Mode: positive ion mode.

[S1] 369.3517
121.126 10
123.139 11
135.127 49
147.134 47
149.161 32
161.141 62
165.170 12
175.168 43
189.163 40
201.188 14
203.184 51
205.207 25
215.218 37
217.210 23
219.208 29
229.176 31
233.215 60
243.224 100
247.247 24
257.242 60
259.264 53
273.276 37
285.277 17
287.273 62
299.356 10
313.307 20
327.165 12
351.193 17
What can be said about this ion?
Ion formula probably C27H45+. This scan alone may not settle the call. Some main peaks are unassigned, so the spectrum may be mixed. Retention 29.0 min.

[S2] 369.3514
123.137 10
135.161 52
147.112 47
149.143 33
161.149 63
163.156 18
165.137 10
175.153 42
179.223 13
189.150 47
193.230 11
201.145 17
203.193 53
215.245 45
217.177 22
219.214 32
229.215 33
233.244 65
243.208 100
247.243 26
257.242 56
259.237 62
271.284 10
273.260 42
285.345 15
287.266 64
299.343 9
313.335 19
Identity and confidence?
Ion formula probably C27H45+. This scan alone may not settle the call. Some main peaks are unassigned, so the spectrum may be mixed. Retention 28.7 min.

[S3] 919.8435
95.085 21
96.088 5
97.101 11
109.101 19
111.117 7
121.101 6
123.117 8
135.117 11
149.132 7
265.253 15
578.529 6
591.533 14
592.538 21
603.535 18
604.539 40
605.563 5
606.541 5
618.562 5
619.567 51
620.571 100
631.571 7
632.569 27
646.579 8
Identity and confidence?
Ion formula probably C57H111N2O6+. This ion alone may not settle the call. Retention 28.9 min.
Peaks: 95.085 = C7H11+; 97.101 = C7H13+; 109.101 = C8H13+; 111.117 = C8H15+; 121.101 = C9H13+; 123.117 = C9H15+; 135.117 = C10H15+; 149.132 = C11H17+; 265.253 = C18H33O+; 603.535 = C39H71O4+; 605.563 = C38H73N2O3+; 619.567 = C40H75O4+; 646.579 = C41H76NO4+

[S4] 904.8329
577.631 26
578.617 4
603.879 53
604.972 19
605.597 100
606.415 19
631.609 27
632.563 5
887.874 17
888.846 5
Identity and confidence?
Ion formula probably C57H110NO6+. Retention 28.7 min.

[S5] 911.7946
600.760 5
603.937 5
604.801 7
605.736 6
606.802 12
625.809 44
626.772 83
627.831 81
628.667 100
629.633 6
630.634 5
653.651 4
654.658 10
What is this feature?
The ion is C57H106NaO6+. What was isolated is the M+2 isotope of that ion. Retention 28.8 min.

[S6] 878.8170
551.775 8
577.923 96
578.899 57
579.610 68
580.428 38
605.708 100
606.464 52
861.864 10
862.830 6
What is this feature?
Ion formula probably C55H108NO6+. Some main peaks are unassigned, so the spectrum may be mixed. Retention 28.7 min.

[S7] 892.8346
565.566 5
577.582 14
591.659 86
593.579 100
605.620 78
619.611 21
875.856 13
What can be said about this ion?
The ion is C56H110NO6+. This scan alone may not settle the call. Retention 29.0 min.

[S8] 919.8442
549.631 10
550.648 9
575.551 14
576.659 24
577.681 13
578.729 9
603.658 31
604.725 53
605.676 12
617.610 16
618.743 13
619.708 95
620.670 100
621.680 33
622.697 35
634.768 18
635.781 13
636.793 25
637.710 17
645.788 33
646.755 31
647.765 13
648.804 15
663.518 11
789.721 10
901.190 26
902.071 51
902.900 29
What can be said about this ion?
Ion formula probably C57H111N2O6+. This ion alone may not settle the call. Retention 28.8 min.

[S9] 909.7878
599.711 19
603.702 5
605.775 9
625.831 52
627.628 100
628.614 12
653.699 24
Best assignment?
Ion C57H106NaO6+, likely [M+Na]+ of C57H106O6; structure open. This scan alone may not settle the call. Retention 28.7 min.
Peaks: 627.628 = C40H83O4+; 653.699 = C47H89+

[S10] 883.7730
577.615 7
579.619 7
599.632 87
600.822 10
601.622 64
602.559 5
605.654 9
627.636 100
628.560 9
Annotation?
The ion is C55H104NaO6+. This scan alone may not settle the call. Retention 28.7 min.

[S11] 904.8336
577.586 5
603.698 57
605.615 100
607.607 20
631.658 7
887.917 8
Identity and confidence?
Ion formula probably C57H110NO6+. This scan alone may not settle the call. Retention 29.0 min.

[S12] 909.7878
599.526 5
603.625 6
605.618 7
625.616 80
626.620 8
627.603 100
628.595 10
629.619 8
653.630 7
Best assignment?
Ion C57H106NaO6+, likely [M+Na]+ of C57H106O6; structure open. Class: Glycerolipids. This scan alone may not settle the call. Retention 28.8 min.
Peaks: 599.526 = C36H71O6+; 625.616 = C40H81O4+; 627.603 = C41H80NaO2+; 629.619 = C41H82NaO2+

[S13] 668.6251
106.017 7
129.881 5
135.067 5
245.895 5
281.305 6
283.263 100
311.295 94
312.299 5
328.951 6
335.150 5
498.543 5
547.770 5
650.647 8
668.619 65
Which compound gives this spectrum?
Likely the lipid CE 18:2 (C45H76O2, [M+NH4]+). What was isolated is the M+2 isotope of that ion. Retention 28.7 min.

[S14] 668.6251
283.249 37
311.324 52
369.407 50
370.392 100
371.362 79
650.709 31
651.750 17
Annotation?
Ion formula probably C45H80NO2+. What was isolated is the M+2 isotope of that ion. Retention 28.7 min.

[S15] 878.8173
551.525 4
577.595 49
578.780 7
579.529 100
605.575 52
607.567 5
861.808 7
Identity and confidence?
The ion is C55H108NO6+. Retention 29.0 min.

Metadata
MS platform: LTQ Velos ETD
Study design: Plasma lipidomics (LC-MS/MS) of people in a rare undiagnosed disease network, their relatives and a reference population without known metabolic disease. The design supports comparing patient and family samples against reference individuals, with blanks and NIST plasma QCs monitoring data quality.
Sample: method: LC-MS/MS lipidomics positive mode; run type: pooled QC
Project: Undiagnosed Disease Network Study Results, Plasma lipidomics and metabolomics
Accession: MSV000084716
